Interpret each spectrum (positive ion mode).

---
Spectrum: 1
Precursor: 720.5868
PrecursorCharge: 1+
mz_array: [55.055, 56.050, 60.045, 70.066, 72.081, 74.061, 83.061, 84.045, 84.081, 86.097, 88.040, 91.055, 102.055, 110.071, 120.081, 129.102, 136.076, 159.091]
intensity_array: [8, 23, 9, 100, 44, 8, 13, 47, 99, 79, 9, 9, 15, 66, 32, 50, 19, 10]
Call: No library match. Tentative formulas, best first: C42H78N3O6+, score 0.12. Small ions: 159.091 C10H11N2+, 120.081 C8H10N+, 110.071 C5H8N3+, 102.055 C4H8NO2+, 91.055 C7H7+, 88.040 C3H6NO2+, 86.097 C5H12N+, 84.081 C5H10N+, 84.045 C4H6NO+, 83.061 C4H7N2+, 74.061 C3H8NO+, 72.081 C4H10N+, 70.066 C4H8N+, 60.045 C2H6NO+, 56.050 C3H6N+, 55.055 C4H7+. tR 146 s.

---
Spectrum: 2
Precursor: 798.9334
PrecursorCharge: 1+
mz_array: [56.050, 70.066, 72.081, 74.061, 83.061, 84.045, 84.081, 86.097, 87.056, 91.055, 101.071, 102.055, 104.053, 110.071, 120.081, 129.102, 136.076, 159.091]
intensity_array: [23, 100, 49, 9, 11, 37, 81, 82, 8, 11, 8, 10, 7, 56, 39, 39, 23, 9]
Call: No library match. No confident formula. Small ions: 120.081 C8H10N+, 110.071 C5H8N3+, 102.055 C4H8NO2+, 101.071 C4H9N2O+, 91.055 C7H7+, 87.056 C3H7N2O+, 86.097 C5H12N+, 84.081 C5H10N+, 84.045 C4H6NO+, 83.061 C4H7N2+, 74.061 C3H8NO+, 72.081 C4H10N+, 70.066 C4H8N+, 56.050 C3H6N+. tR 156 s.

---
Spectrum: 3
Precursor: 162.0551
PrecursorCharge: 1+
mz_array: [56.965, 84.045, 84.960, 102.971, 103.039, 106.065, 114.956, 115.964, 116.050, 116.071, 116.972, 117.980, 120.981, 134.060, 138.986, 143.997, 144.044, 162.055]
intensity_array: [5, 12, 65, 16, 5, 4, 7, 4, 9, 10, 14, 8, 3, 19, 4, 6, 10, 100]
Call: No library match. No confident formula. Precursor loses H2O to 144.044, CO to 134.060, CH2O2 to 116.050. Small ions: 116.050 C8H6N+, 106.065 C7H8N+, 84.045 C4H6NO+. tR 120 s.

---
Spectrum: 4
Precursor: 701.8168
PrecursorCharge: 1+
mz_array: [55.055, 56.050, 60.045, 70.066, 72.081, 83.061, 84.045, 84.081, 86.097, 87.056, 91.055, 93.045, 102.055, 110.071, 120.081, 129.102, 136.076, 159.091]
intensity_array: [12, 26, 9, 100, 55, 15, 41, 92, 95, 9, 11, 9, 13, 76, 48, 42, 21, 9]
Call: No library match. No confident formula. Small ions: 159.091 C10H11N2+, 120.081 C8H10N+, 110.071 C5H8N3+, 102.055 C4H8NO2+, 93.045 C5H5N2+, 91.055 C7H7+, 87.056 C3H7N2O+, 86.097 C5H12N+, 84.081 C5H10N+, 84.045 C4H6NO+, 83.061 C4H7N2+, 72.081 C4H10N+, 70.066 C4H8N+, 60.045 C2H6NO+, 56.050 C3H6N+, 55.055 C4H7+. tR 149 s.

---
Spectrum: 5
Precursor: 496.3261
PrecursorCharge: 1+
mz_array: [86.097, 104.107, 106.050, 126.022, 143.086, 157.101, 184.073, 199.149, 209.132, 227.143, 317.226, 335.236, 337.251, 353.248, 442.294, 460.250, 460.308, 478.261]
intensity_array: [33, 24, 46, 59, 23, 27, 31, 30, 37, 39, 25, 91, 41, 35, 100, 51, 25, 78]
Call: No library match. No confident formula. Precursor loses 2 H2O to 460.308. Small ions: 157.101 C12H13+, 143.086 C11H11+, 106.050 C3H8NO3+, 104.107 C5H14NO+, 86.097 C5H12N+. tR 154 s.

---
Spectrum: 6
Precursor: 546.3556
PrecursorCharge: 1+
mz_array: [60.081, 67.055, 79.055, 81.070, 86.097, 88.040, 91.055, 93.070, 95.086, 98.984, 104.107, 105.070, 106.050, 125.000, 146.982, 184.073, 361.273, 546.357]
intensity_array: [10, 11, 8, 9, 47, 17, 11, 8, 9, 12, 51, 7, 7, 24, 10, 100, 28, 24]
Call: A weak lead: LPC 20:3, C28H52NO7P, [M+H]+. (p = 0.59). tR 177 s.
Annotated peaks: 60.081 C3H10N+ | 67.055 C5H7+ | 79.055 C6H7+ | 81.070 C6H9+ | 86.097 C5H12N+ | 88.040 C3H6NO2+ | 91.055 C7H7+ | 93.070 C7H9+ | 95.086 C7H11+ | 98.984 H4O4P+ | 104.107 C5H14NO+ | 105.070 C8H9+ | 106.050 C3H8NO3+ | 125.000 C2H6O4P+ | 184.073 C5H15NO4P+ | 361.273 C23H37O3+ | 546.357 precursor

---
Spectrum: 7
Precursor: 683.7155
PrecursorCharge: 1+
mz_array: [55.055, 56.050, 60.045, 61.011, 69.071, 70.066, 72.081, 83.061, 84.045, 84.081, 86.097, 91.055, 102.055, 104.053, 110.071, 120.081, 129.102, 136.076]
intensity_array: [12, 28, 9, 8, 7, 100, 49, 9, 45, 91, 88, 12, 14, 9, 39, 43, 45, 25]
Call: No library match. Tentative formulas, best first: C47H91N2+, score 0.21. Small ions: 120.081 C8H10N+, 110.071 C5H8N3+, 102.055 C4H8NO2+, 91.055 C7H7+, 86.097 C5H12N+, 84.081 C5H10N+, 84.045 C4H6NO+, 83.061 C4H7N2+, 72.081 C4H10N+, 70.066 C4H8N+, 69.071 C5H9+, 60.045 C2H6NO+, 56.050 C3H6N+, 55.055 C4H7+. tR 151 s.

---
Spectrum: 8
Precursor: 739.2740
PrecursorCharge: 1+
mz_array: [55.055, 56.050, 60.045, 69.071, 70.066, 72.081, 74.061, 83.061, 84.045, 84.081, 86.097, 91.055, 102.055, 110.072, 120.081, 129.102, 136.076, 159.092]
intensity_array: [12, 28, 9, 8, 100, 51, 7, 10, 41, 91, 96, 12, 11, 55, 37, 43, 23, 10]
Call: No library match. No confident formula. Small ions: 159.092 C10H11N2+, 120.081 C8H10N+, 110.072 C5H8N3+, 102.055 C4H8NO2+, 91.055 C7H7+, 86.097 C5H12N+, 84.081 C5H10N+, 84.045 C4H6NO+, 83.061 C4H7N2+, 74.061 C3H8NO+, 72.081 C4H10N+, 70.066 C4H8N+, 69.071 C5H9+, 60.045 C2H6NO+, 56.050 C3H6N+, 55.055 C4H7+. tR 154 s.

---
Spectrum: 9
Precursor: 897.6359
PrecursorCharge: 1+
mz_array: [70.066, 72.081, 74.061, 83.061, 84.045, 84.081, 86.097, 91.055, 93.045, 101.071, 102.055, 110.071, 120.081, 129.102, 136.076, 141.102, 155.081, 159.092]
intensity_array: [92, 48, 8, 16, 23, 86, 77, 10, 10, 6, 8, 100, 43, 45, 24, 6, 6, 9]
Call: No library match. No confident formula. Small ions: 159.092 C10H11N2+, 120.081 C8H10N+, 110.071 C5H8N3+, 102.055 C4H8NO2+, 101.071 C4H9N2O+, 93.045 C5H5N2+, 91.055 C7H7+, 86.097 C5H12N+, 84.081 C5H10N+, 84.045 C4H6NO+, 83.061 C4H7N2+, 74.061 C3H8NO+, 72.081 C4H10N+, 70.066 C4H8N+. tR 149 s.

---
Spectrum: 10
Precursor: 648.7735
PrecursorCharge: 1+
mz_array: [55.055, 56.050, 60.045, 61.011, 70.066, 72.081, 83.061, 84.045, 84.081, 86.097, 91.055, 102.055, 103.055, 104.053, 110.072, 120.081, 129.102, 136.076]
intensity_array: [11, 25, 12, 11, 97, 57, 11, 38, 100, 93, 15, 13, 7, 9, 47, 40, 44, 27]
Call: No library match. No confident formula. Small ions: 120.081 C8H10N+, 110.072 C5H8N3+, 103.055 C8H7+, 102.055 C4H8NO2+, 91.055 C7H7+, 86.097 C5H12N+, 84.081 C5H10N+, 84.045 C4H6NO+, 83.061 C4H7N2+, 72.081 C4H10N+, 70.066 C4H8N+, 60.045 C2H6NO+, 56.050 C3H6N+, 55.055 C4H7+. tR 157 s.

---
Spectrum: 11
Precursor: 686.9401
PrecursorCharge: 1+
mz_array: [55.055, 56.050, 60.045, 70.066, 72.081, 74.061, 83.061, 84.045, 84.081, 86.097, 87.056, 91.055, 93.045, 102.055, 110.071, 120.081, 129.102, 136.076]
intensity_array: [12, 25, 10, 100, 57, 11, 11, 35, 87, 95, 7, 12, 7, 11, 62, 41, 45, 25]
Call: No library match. No confident formula. Small ions: 120.081 C8H10N+, 110.071 C5H8N3+, 102.055 C4H8NO2+, 93.045 C5H5N2+, 91.055 C7H7+, 87.056 C3H7N2O+, 86.097 C5H12N+, 84.081 C5H10N+, 84.045 C4H6NO+, 83.061 C4H7N2+, 74.061 C3H8NO+, 72.081 C4H10N+, 70.066 C4H8N+, 60.045 C2H6NO+, 56.050 C3H6N+, 55.055 C4H7+. tR 153 s.

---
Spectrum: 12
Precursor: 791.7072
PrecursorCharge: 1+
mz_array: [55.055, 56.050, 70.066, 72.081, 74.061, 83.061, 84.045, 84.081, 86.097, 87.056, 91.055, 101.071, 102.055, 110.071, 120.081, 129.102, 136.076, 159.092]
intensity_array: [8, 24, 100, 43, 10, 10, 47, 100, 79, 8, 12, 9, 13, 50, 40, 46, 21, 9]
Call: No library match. No confident formula. Small ions: 159.092 C10H11N2+, 120.081 C8H10N+, 110.071 C5H8N3+, 102.055 C4H8NO2+, 101.071 C4H9N2O+, 91.055 C7H7+, 87.056 C3H7N2O+, 86.097 C5H12N+, 84.081 C5H10N+, 84.045 C4H6NO+, 83.061 C4H7N2+, 74.061 C3H8NO+, 72.081 C4H10N+, 70.066 C4H8N+, 56.050 C3H6N+, 55.055 C4H7+. tR 149 s.

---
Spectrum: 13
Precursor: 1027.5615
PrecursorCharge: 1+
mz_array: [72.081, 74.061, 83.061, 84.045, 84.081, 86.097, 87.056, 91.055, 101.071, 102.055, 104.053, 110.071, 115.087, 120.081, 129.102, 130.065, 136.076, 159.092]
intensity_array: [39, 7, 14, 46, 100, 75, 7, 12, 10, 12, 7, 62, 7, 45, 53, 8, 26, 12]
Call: Ion formula probably C52H87N2O14S2+. Another ion of the same compound would help confirm this. (p = 0.78). tR 150 s.
Annotated peaks: 72.081 C4H10N+ | 74.061 C3H8NO+ | 83.061 C4H7N2+ | 84.045 C4H6NO+ | 84.081 C5H10N+ | 86.097 C5H12N+ | 87.056 C3H7N2O+ | 91.055 C7H7+ | 101.071 C4H9N2O+ | 102.055 C4H8NO2+ | 104.053 C4H10NS+ | 115.087 C5H11N2O+ | 120.081 C8H10N+ | 129.102 C6H13N2O+ | 130.065 C9H8N+ | 136.076 C8H10NO+ | 159.092 C10H11N2+

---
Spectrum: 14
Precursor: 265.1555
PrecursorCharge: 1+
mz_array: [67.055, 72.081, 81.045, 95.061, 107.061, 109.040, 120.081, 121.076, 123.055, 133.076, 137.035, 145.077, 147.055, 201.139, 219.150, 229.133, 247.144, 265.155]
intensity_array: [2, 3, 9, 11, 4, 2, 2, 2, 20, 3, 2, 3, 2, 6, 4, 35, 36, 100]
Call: C14H21N2O3+; most likely C14H20N2O3 as [M+H]+. No structure assigned. (p = 0.77). tR 137 s.
Annotated peaks: 67.055 C5H7+ | 72.081 C4H10N+ | 81.045 C4H5N2+ | 95.061 C5H7N2+ | 107.061 C6H7N2+ | 109.040 C5H5N2O+ | 120.081 C8H10N+ | 121.076 C7H9N2+ | 123.055 C6H7N2O+ | 133.076 C8H9N2+ | 137.035 C6H5N2O2+ | 145.077 C9H9N2+ | 147.055 C8H7N2O+ | 201.139 C13H17N2+ | 219.150 C13H19N2O+ | 229.133 C14H17N2O+ | 247.144 C14H19N2O2+ | 265.155 precursor

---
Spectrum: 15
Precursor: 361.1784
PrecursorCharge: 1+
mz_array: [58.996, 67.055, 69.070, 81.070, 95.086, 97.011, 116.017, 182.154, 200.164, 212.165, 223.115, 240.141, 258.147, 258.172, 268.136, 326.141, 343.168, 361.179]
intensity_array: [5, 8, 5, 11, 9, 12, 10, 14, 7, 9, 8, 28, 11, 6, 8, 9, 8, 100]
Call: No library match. No confident formula. Small ions: 95.086 C7H11+, 81.070 C6H9+, 69.070 C5H9+, 67.055 C5H7+. tR 148 s.

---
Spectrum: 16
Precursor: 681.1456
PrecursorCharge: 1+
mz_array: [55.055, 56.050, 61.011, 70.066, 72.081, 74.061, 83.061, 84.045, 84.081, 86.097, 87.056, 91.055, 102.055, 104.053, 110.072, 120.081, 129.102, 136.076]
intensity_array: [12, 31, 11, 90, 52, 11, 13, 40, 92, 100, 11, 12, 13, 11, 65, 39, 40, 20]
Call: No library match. No confident formula. Small ions: 120.081 C8H10N+, 110.072 C5H8N3+, 102.055 C4H8NO2+, 91.055 C7H7+, 87.056 C3H7N2O+, 86.097 C5H12N+, 84.081 C5H10N+, 84.045 C4H6NO+, 83.061 C4H7N2+, 74.061 C3H8NO+, 72.081 C4H10N+, 70.066 C4H8N+, 56.050 C3H6N+, 55.055 C4H7+. tR 154 s.

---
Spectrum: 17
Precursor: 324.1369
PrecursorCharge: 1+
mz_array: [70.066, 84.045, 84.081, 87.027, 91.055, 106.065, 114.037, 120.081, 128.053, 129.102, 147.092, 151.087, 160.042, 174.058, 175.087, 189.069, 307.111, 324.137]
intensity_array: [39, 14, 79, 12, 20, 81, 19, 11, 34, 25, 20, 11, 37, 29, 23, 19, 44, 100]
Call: Tentatively CC1(C)SC(CNC(=O)C(N)c2ccccc2)NC1C(=O)O (C15H21N3O3S, [M+H]+). Likely class: Carboxylic acids and derivatives. (p = 0.67). tR 116 s.
Structure candidates for C15H21N3O3S [M+H]+, most likely first: CC1(C)SC(CNC(=O)C(N)c2ccccc2)NC1C(=O)O (0.67) | CC1(C)SC(C(N)C(=O)NCc2ccccc2)NC1C(=O)O (0.04) | something else (0.29)
Annotated peaks: 70.066 C4H8N+ | 84.045 C4H6NO+ | 84.081 C5H10N+ | 87.027 C4H7S+ | 91.055 C7H7+ | 106.065 C7H8N+ | 114.037 C5H8NS+ | 120.081 C8H10N+ | 128.053 C6H10NS+ | 129.102 C6H13N2O+ | 147.092 C9H11N2+ | 151.087 C8H11N2O+ | 160.042 C6H10NO2S+ | 174.058 C7H12NO2S+ | 175.087 C10H11N2O+ | 189.069 C7H13N2O2S+ | 307.111 C15H19N2O3S+ | 324.137 precursor

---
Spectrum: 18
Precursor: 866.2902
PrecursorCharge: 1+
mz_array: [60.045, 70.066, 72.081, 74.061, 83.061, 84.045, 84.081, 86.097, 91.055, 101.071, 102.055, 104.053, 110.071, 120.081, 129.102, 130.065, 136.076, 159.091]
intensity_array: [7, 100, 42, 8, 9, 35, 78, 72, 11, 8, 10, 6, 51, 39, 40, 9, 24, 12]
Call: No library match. No confident formula. Small ions: 159.091 C10H11N2+, 130.065 C9H8N+, 120.081 C8H10N+, 110.071 C5H8N3+, 102.055 C4H8NO2+, 101.071 C4H9N2O+, 91.055 C7H7+, 86.097 C5H12N+, 84.081 C5H10N+, 84.045 C4H6NO+, 83.061 C4H7N2+, 74.061 C3H8NO+, 72.081 C4H10N+, 70.066 C4H8N+, 60.045 C2H6NO+. tR 152 s.

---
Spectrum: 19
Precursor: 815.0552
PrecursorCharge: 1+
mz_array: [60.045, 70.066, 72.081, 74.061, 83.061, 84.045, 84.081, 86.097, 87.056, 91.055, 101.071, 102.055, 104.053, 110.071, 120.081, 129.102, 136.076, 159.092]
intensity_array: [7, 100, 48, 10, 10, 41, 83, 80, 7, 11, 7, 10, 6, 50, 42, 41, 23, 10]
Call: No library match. No confident formula. Small ions: 159.092 C10H11N2+, 120.081 C8H10N+, 110.071 C5H8N3+, 102.055 C4H8NO2+, 101.071 C4H9N2O+, 91.055 C7H7+, 87.056 C3H7N2O+, 86.097 C5H12N+, 84.081 C5H10N+, 84.045 C4H6NO+, 83.061 C4H7N2+, 74.061 C3H8NO+, 72.081 C4H10N+, 70.066 C4H8N+, 60.045 C2H6NO+. tR 151 s.

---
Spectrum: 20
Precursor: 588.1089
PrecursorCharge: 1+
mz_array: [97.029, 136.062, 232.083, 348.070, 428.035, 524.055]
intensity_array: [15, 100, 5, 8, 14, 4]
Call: [M+H]+ of C17H27N5O14P2; probably CCOC1OC(COP(=O)(O)OP(=O)(O)OCC2OC(n3cnc4c(N)ncnc43)C(O)C2O)C(O)C1O or a near isomer. Likely class: Purine nucleotides. (p = 0.70). tR 39 s.
Structure candidates for C17H27N5O14P2 [M+H]+, most likely first: CCOC1OC(COP(=O)(O)OP(=O)(O)OCC2OC(n3cnc4c(N)ncnc43)C(O)C2O)C(O)C1O (0.70) | something else (0.30)
Annotated peaks: 97.029 C5H5O2+

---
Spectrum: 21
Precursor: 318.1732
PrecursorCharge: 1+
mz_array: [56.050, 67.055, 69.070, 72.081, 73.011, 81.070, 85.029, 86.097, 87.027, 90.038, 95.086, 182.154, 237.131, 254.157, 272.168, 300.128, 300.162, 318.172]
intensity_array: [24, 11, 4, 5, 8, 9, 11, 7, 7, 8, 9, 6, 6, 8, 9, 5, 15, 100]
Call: Ion formula probably C15H28NO4S+. (p = 0.80). tR 145 s.
Annotated peaks: 56.050 C3H6N+ | 67.055 C5H7+ | 69.070 C5H9+ | 72.081 C4H10N+ | 73.011 C3H5S+ | 81.070 C6H9+ | 85.029 C4H5O2+ | 86.097 C5H12N+ | 87.027 C4H7S+ | 90.038 C3H8NS+ | 95.086 C7H11+ | 182.154 C11H20NO+ | 237.131 C14H21OS+ | 272.168 C14H26NO2S+ | 318.172 precursor

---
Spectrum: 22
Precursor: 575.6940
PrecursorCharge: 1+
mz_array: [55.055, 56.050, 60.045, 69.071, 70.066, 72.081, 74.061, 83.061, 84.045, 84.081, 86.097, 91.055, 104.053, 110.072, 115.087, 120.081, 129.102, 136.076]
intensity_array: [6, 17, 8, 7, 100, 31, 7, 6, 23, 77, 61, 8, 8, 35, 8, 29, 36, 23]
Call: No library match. No confident formula. Small ions: 120.081 C8H10N+, 115.087 C5H11N2O+, 110.072 C5H8N3+, 91.055 C7H7+, 86.097 C5H12N+, 84.081 C5H10N+, 84.045 C4H6NO+, 83.061 C4H7N2+, 74.061 C3H8NO+, 72.081 C4H10N+, 70.066 C4H8N+, 69.071 C5H9+, 60.045 C2H6NO+, 56.050 C3H6N+, 55.055 C4H7+. tR 151 s.

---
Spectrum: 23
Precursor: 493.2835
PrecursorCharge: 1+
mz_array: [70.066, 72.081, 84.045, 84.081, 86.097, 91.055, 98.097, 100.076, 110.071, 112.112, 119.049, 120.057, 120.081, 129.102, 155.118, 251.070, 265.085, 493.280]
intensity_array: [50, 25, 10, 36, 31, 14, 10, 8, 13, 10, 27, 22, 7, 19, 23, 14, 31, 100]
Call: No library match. No confident formula. Small ions: 120.081 C8H10N+, 112.112 C7H14N+, 110.071 C5H8N3+, 100.076 C5H10NO+, 98.097 C6H12N+, 91.055 C7H7+, 86.097 C5H12N+, 84.081 C5H10N+, 84.045 C4H6NO+, 72.081 C4H10N+, 70.066 C4H8N+. tR 135 s.

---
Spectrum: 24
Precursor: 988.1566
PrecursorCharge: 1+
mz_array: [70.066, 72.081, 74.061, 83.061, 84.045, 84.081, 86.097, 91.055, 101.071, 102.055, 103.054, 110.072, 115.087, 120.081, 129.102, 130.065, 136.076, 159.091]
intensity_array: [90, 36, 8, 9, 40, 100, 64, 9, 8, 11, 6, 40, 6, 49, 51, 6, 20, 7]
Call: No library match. No confident formula. Small ions: 159.091 C10H11N2+, 130.065 C9H8N+, 120.081 C8H10N+, 115.087 C5H11N2O+, 110.072 C5H8N3+, 103.054 C8H7+, 102.055 C4H8NO2+, 101.071 C4H9N2O+, 91.055 C7H7+, 86.097 C5H12N+, 84.081 C5H10N+, 84.045 C4H6NO+, 83.061 C4H7N2+, 74.061 C3H8NO+, 72.081 C4H10N+, 70.066 C4H8N+. tR 147 s.

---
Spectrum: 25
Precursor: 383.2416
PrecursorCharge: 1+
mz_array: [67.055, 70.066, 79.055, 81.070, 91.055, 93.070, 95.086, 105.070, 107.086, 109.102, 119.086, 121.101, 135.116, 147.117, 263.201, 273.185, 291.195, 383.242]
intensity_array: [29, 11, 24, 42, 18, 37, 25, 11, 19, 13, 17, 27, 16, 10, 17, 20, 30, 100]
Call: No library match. No confident formula. Small ions: 147.117 C11H15+, 135.116 C10H15+, 121.101 C9H13+, 119.086 C9H11+, 109.102 C8H13+, 107.086 C8H11+, 105.070 C8H9+, 95.086 C7H11+, 93.070 C7H9+, 91.055 C7H7+, 81.070 C6H9+, 79.055 C6H7+, 70.066 C4H8N+, 67.055 C5H7+. tR 160 s.

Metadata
Organism: Golden Syrian hamster
Mass spectrometer: Q Exactive Plus
Preparation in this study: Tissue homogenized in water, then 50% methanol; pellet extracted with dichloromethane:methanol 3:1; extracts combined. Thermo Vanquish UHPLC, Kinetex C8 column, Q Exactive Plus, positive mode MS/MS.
Sample: treatment: no antibiotics; health: uninfected; material: gut; method: C8 column, positive mode, Q Exactive Plus
Title: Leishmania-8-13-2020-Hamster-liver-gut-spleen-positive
